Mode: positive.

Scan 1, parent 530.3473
57.0702 3.9
69.0699 3.3
85.0647 10.2 = C5H9O+
91.0542 5.5 = C7H7+
111.0804 6.8 = C7H11O+
127.0753 5.7 = C7H11O2+
133.1011 100.0 = C10H13+
134.1044 6.3
147.0804 3.6
149.0960 23.9 = C10H13O+
153.0909 8.9 = C9H13O2+
171.1015 20.2 = C9H15O3+
189.1120 20.7 = C9H17O4+
337.2007 4.2 = C19H29O5+
485.2893 4.1 = C29H41O6+
Result: Ion C31H48NO6+, likely [M+NH4]+ of C31H44O6; structure open. Likely class: Benzene and substituted derivatives. (p = 0.90). RT 457 s.

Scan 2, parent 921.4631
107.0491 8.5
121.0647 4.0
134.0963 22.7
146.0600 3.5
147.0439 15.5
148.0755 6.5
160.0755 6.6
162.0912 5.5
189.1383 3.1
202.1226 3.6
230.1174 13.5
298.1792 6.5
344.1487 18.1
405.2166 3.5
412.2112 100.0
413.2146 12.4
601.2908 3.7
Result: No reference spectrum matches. Formula: undetermined. By mass alone: 134.0963 C9H12N+, 107.0491 C7H7O+. RT 448 s.

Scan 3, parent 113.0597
67.0544 2.4
68.0495 2.5
69.0336 62.2 = C4H5O+
69.0700 3.2 = C5H9+
70.0288 4.4
71.0492 1.9
79.0543 3.7
95.0491 2.2
96.0081 2.1
96.0807 4.5
113.0597 100.0 = precursor
Result: [M+H-H2O]+ of C6H10O3; best candidate, uncertain: (Hydroxyethyl)methacrylate, C=C(C)C(=O)OCCO. (p = 0.67). RT 453 s.
Ranked candidates for C6H10O3 [M+H-H2O]+: 0.67 (Hydroxyethyl)methacrylate, C=C(C)C(=O)OCCO; 0.33 not listed

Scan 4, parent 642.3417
107.0491 9.6 = C7H7O+
133.0648 10.9 = C9H9O+
135.0804 94.0 = C9H11O+
136.0837 4.3
147.0804 6.3 = C10H11O+
159.0805 3.9
161.0960 9.0 = C11H13O+
173.0961 12.1 = C12H13O+
189.0908 3.3
191.1066 100.0 = C12H15O2+ from *C(C)(C)c1ccc(OCC2CO2)cc1
192.1101 6.8
325.1794 7.9 = C21H25O3+
475.2477 8.6 = C30H35O5+
Result: Likely CC(C)(c1ccc(OCC(O)COc2ccc(C(C)(C)c3ccc(OCC4CO4)cc3)cc2)cc1)c1ccc(OCC2CO2)cc1 (C39H44O7, [M+NH4]+). Likely class: Benzene and substituted derivatives. (p = 0.70). RT 454 s.
Ranked candidates for C39H44O7 [M+NH4]+: 0.70 CC(C)(c1ccc(OCC(O)COc2ccc(C(C)(C)c3ccc(OCC4CO4)cc3)cc2)cc1)c1ccc(OCC2CO2)cc1; 0.30 not listed

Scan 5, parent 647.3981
100.1121 2.7 = C6H14N+
138.0913 1.2
177.0998 1.6 = C8H14N2NaO+
197.0897 3.4 = C7H14N2NaO3+
311.1576 2.1 = C13H24N2NaO5+
324.1890 3.8 = C14H27N3NaO4+
358.2097 1.1
359.2307 1.8 = C19H32N2NaO3+
401.2520 1.2
447.2573 34.8 = C21H36N4NaO5+
448.2606 3.8
533.3311 14.3
534.3333 2.0
561.3251 15.9 = C27H46N4NaO7+
562.3270 2.3
647.3972 100.0 = precursor
Result: Ion C32H56N4NaO8+, likely [M+Na]+ of C32H56N4O8; structure open. (p = 0.81). RT 444 s.

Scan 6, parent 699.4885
86.0964 34.8 = C5H12N+
100.1120 23.3 = C6H14N+
186.1488 19.4 = C10H20NO2+
196.1331 100.0 = C11H18NO2+
197.1365 6.9
200.1644 12.0 = C11H22NO2+
210.1487 65.7 = C12H20NO2+
211.1521 4.6
214.1436 60.1 = C11H20NO3+
228.1593 31.2 = C12H22NO3+
314.1959 18.6 = C16H28NO5+
328.2113 7.1 = C17H30NO5+
441.2950 5.1 = C23H41N2O6+
527.3318 5.1 = C27H47N2O8+
541.3479 6.6 = C28H49N2O8+
654.4313 25.7 = C34H60N3O9+
655.4347 6.3
699.4902 9.9 = precursor
Result: Best ion formula, uncertain: C36H67N4O9+. (p = 0.57). RT 458 s.

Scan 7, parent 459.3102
57.0702 19.9 = C4H9+
67.0543 4.0
69.0699 100.0 = C5H9+
81.0699 9.8 = C6H9+
83.0855 30.7 = C6H11+
109.0647 4.9 = C7H9O+
125.1324 38.0 = C9H17+
127.0753 27.9 = C7H11O2+
163.1116 3.2
191.1066 9.6 = C12H15O2+
217.1584 3.1
245.1535 10.4 = C16H21O2+
315.2314 79.3 = C21H31O2+
316.2349 10.5
333.2420 5.5 = C21H33O3+
Result: [M+H]+ of C28H42O5; a weak lead is Chaxine B, CC(C)C(C)C=CC(C)C1CCC2C(=CC(=O)OC3(C)CCC(O)CC3=O)C(=O)CCC21C or something close to it. Likely class: Prenol lipids. (p = 0.52). RT 453 s.
Ranked candidates for C28H42O5 [M+H]+: 0.38 Chaxine B, CC(C)C(C)C=CC(C)C1CCC2C(=CC(=O)OC3(C)CCC(O)CC3=O)C(=O)CCC21C; 0.22 CC(C)C(C)C=CC(C)C1CCC2C(=CC(=O)OC3CCC(C)(O)C(=O)C3)C(=O)CCC21C; 0.40 not listed

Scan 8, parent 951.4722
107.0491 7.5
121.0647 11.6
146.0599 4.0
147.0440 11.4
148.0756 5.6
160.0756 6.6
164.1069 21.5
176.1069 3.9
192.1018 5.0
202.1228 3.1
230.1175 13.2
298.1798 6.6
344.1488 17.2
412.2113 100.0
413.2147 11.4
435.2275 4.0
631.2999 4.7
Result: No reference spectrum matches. Formula: undetermined. By mass alone: 164.1069 C10H14NO+, 121.0647 C8H9O+, 107.0491 C7H7O+. RT 444 s.

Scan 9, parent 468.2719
57.0702 3.4 = C4H9+
67.0544 4.5 = C5H7+
69.0699 7.1 = C5H9+
71.0856 2.4 = C5H11+
81.0698 3.5 = C6H9+
95.0854 3.6 = C7H11+
107.0855 3.0 = C8H11+
109.1011 7.4 = C8H13+
115.0752 3.1 = C6H11O2+
207.0865 11.0
208.0941 7.3 = C9H15NNaO3+
271.0596 2.6
283.1690 5.4 = C19H23O2+
325.1768 2.5 = C19H26NaO3+
409.2726 3.8 = C25H38NaO3+
427.2836 30.4
428.2867 5.7
468.2703 100.0 = precursor
Result: Ion C26H39NNaO5+, likely [M+Na]+ of C26H39NO5; structure open. Another ion of the same compound would help confirm this. (p = 0.73). RT 451 s.

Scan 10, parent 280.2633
55.0545 25.6 = C4H7+
57.0702 22.8 = C4H9+
67.0543 46.7 = C5H7+
69.0699 65.1 = C5H9+
81.0699 96.3 = C6H9+
83.0855 64.8 = C6H11+
95.0855 99.9 = C7H11+
97.1011 50.1 = C7H13+
109.1011 71.3 = C8H13+
121.1011 28.1 = C9H13+
123.1167 37.4 = C9H15+
133.1011 22.9 = C10H13+
135.1167 24.9 = C10H15+
137.1324 23.2 = C10H17+
149.1324 23.7 = C11H17+
245.2262 59.9 = C18H29+
263.2368 93.1 = C18H31O+
280.2632 100.0 = precursor
Result: A weak lead: FA 18:2 amide, C18H33NO, [M+H]+. (p = 0.66). RT 445 s.

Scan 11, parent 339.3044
81.0699 20.9 = C6H9+
95.0855 27.6 = C7H11+
107.0855 13.4 = C8H11+
109.1012 21.9 = C8H13+
121.1011 14.5 = C9H13+
123.1167 16.2 = C9H15+
135.1168 13.5 = C10H15+
147.1167 11.0 = C11H15+
149.1324 15.9 = C11H17+
159.1167 11.9 = C12H15+
161.1324 12.3 = C12H17+
163.1480 13.1 = C12H19+
175.1480 12.9 = C13H19+
189.1637 10.5 = C14H21+
203.1794 10.5 = C15H23+
215.1794 12.0 = C16H23+
229.1950 11.4 = C17H25+
339.3044 100.0 = precursor
Result: Best ion formula, uncertain: C25H39+. (p = 0.58). RT 456 s.
Ranked candidates for C25H42O2 [M+H-2H2O]+: 0.11 CC(=CCCC(C)C1CCC2(C)CC3(O)C(C)CCC3C(C)=CCC12)CO; 0.04 CC(=CCCC(C)C1(O)CCC(C)=CCC=C(C)CCC=C(C)CC1)CO; 0.85 not listed

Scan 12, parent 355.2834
67.0543 52.8 = C5H7+
69.0699 34.6 = C5H9+
81.0699 90.6 = C6H9+
83.0855 36.8 = C6H11+
95.0855 100.0 = C7H11+
97.1012 27.3 = C7H13+
107.0855 25.5 = C8H11+
109.1012 66.3 = C8H13+
121.1011 39.7 = C9H13+
123.1168 42.9 = C9H15+
133.1011 29.0 = C10H13+
135.1168 25.1 = C10H15+
149.1323 27.8 = C11H17+
161.1324 27.4 = C12H17+
163.1480 28.0 = C12H19+
245.2262 67.2 = C18H29+
263.2368 75.1 = C18H31O+
337.2725 47.7 = C21H37O3+
Result: Ion C21H39O4+, likely [M+H]+ of C21H38O4; structure open. (p = 0.97). RT 451 s.

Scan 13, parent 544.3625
57.0702 26.8 = C4H9+
69.0699 94.8 = C5H9+
81.0698 38.3 = C6H9+
83.0855 36.9 = C6H11+
88.0393 29.8 = C3H6NO2+
102.0913 44.4 = C5H12NO+
123.1167 62.0 = C9H15+
124.1202 45.2
134.0447 100.0 = C4H8NO4+
284.2665 47.2
285.2693 44.0
286.2728 22.1 = C17H36NO2+
340.3204 29.1 = C21H42NO2+
341.3237 87.7
342.3266 86.9
343.3299 80.5
365.3193 22.0 = C27H41+
544.3604 29.0 = precursor
Result: Ion C32H50NO6+, likely [M+H]+ of C32H49NO6; structure open. A better scan would help confirm this. (p = 0.83). RT 449 s.

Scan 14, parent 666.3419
56.0498 9.0 = C3H6N+
98.0600 3.7
107.0490 9.9 = C7H7O+
133.0648 10.9 = C9H9O+
135.0803 100.0 = C9H11O+
136.0838 4.6
147.0804 5.2 = C10H11O+
161.0960 8.1 = C11H13O+
173.0960 25.0 = C12H13O+
191.1066 36.5 = C12H15O2+
209.1171 7.3 = C12H17O3+
232.1330 6.2 = C14H18NO2+
325.1793 7.9 = C21H25O3+
457.2372 3.3
666.3419 41.8 = precursor
Result: Best ion formula, uncertain: C41H48NO7+. (p = 0.68). RT 454 s.

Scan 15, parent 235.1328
57.0701 22.5 = C4H9+
147.1167 8.7 = C11H15+
157.1010 10.5 = C12H13+
159.1167 12.3 = C12H15+
161.0960 20.9 = C11H13O+
174.0674 9.9
175.0753 32.7 = C11H11O2+
175.1114 14.2 = C12H15O+
179.1066 32.4 = C11H15O2+
185.0597 16.6
185.0958 8.9 = C13H13O+
189.0909 36.3 = C12H13O2+
189.1270 10.9 = C13H17O+
191.0700 19.2 = C11H11O3+
203.1066 10.6 = C13H15O2+
217.0857 100.0
218.0892 10.3
235.1328 87.8 = precursor
Result: Composition C14H19O3+; not identified further. (p = 1.00). RT 454 s.

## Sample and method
Organism or sample type: Alternaria
Mass spectrometer: Q Exactive
Study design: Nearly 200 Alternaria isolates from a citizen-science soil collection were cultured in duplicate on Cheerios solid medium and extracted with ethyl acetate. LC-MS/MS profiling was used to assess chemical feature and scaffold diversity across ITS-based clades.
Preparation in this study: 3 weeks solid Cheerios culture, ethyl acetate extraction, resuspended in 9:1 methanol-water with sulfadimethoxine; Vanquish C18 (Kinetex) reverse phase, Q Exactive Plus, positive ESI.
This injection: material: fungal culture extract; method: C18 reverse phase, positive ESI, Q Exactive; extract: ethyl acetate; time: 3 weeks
Dataset: Chemical and Genetic Fungal Diversity
Tags: LCMS, ALTERNARIA
